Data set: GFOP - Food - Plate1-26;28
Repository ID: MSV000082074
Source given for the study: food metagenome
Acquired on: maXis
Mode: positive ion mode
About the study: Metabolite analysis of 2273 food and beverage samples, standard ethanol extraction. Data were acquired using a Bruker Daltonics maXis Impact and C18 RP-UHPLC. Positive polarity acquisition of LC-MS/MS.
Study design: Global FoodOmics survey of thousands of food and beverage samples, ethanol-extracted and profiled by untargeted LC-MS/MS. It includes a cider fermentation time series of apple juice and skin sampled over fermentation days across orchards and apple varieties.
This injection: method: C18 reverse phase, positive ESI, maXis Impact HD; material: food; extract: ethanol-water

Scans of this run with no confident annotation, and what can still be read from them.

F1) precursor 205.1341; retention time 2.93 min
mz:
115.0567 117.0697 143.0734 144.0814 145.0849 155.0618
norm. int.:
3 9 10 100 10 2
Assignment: Likely formula C12H16N2O ([M+H]+, ion C12H17N2O+). Class: Indoles and derivatives. (p = 0.78).
Annotated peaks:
117.0697 C9H9+ (loss of C3H8N2O)
143.0734 C10H9N+•
144.0814 C10H10N+ (loss of C2H7NO)
Candidates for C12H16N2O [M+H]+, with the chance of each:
Dimethyltryptamine-N-oxide, C[N+](C)([O-])CCc1c[nH]c2ccccc12: 0.29
none of these: 0.71

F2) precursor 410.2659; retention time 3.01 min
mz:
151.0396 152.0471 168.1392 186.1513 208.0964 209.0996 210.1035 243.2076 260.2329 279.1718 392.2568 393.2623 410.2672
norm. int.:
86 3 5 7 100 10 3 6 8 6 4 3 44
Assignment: Likely formula C21H35N3O5 ([M+H]+, ion C21H36N3O5+).

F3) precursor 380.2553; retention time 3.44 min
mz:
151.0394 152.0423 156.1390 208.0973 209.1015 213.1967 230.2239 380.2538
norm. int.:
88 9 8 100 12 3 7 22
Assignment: Ion formula probably C20H34N3O4+. (p = 0.84).
Annotated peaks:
151.0394 C8H7O3+
156.1390 C9H18NO+
208.0973 C11H14NO3+
230.2239 C12H28N3O+
380.2538 C20H34N3O4+ (precursor)

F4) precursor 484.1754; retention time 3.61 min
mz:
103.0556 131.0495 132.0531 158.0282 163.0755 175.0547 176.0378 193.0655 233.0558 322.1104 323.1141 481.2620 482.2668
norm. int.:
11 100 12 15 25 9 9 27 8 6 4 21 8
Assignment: Ion formula probably C21H30N3O8S+. This ion alone may not settle the call. (p = 0.54).
Annotated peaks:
103.0556 C8H7+
131.0495 C9H7O+
158.0282 C6H8NO2S+
163.0755 C10H11O2+
176.0378 C6H10NO3S+
233.0558 C11H9N2O4+

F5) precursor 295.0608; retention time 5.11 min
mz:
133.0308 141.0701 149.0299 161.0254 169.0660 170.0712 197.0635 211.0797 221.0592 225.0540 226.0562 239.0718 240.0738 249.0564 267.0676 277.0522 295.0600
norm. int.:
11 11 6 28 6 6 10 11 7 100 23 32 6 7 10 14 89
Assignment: Likely formula C17H10O5 ([M+H]+, ion C17H11O5+).

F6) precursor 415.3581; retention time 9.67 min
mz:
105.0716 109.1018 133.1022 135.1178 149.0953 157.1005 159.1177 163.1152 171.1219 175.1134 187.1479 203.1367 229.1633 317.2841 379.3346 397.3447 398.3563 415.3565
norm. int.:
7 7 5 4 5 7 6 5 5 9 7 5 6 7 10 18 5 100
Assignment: Ion formula C28H47O2+; adduct and structure open.

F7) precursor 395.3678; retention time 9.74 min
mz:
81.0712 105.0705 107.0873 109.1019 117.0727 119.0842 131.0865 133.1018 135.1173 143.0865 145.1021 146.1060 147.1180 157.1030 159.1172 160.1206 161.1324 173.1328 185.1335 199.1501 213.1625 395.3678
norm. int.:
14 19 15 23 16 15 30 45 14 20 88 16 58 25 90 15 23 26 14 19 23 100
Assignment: Ion formula probably C29H47+. Class: Steroids and steroid derivatives. (p = 0.88).
Annotated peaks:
81.0712 C6H9+
105.0705 C8H9+
109.1019 C8H13+
131.0865 C10H11+
133.1018 C10H13+
135.1173 C10H15+
143.0865 C11H11+
145.1021 C11H13+
147.1180 C11H15+
159.1172 C12H15+
161.1324 C12H17+
173.1328 C13H17+
185.1335 C14H17+
199.1501 C15H19+
395.3678 C29H47+ (precursor)
Candidates, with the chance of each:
Ikshusterol, CCC(CCC(C)C1CCC2C3C(O)C=C4CC(O)CCC4(C)C3CCC12C)C(C)C as [M+H-2H2O]+: 0.19
Stigmast-4-ene-3,6-diol, CCC(CCC(C)C1CCC2C3CC(O)C4=CC(O)CCC4(C)C3CCC12C)C(C)C as [M+H-2H2O]+: 0.04
CCC(CCC(C)C1CCC2C3C=CC4=CC=CCC4(C)C3CCC12C)C(C)C as [M+H]+: 0.04
none of these: 0.73

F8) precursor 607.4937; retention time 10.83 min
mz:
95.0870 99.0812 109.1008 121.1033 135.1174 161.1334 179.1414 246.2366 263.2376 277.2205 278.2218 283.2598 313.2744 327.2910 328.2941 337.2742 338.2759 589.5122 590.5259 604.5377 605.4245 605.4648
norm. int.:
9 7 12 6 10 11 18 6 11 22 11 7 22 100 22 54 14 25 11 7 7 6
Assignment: Ion formula probably C37H67O6+. (p = 0.80).
Annotated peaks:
99.0812 C6H11O+
109.1008 C8H13+
135.1174 C10H15+
161.1334 C12H17+
263.2376 C18H31O+
313.2744 C19H37O3+
327.2910 C20H39O3+
337.2742 C21H37O3+
